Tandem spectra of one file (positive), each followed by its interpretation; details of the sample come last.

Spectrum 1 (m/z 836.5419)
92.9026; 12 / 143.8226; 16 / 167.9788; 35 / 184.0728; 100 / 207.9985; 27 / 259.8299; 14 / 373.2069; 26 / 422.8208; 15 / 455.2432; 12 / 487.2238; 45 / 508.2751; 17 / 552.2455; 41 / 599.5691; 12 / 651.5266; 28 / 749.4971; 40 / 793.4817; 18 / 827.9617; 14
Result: Tentative composition C46H79NO10P+. RT 90.0 min.

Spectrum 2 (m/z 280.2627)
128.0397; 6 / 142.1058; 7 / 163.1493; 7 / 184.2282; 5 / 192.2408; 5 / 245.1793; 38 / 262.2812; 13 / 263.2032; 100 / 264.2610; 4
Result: Composition C18H34NO+; not identified further. This scan alone may not settle the call. Much of the strong signal is not assigned to this ion. RT 90.0 min.

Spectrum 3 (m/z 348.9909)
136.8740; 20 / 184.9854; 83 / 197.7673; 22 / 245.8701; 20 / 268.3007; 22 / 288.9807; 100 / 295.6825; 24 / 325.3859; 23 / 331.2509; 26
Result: Likely inorganic or metal-containing ion. RT 89.9 min.

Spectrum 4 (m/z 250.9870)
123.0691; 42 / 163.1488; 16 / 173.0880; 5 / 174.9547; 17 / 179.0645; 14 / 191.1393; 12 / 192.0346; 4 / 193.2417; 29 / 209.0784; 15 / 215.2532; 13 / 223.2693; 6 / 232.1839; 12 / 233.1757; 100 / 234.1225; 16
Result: Likely inorganic or metal-containing ion. This scan alone may not settle the call. RT 89.6 min.

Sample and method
Sample origin: Mus musculus
Acquired on: LTQ Orbitrap Velos
Strain: C57BL/6J
Treatment: West Nile virus E218A mutant
Method: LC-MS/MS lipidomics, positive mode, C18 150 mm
Extract: MPLEx chloroform/methanol, lipid phase
Time: 6 days
Material: brain cortex
Study: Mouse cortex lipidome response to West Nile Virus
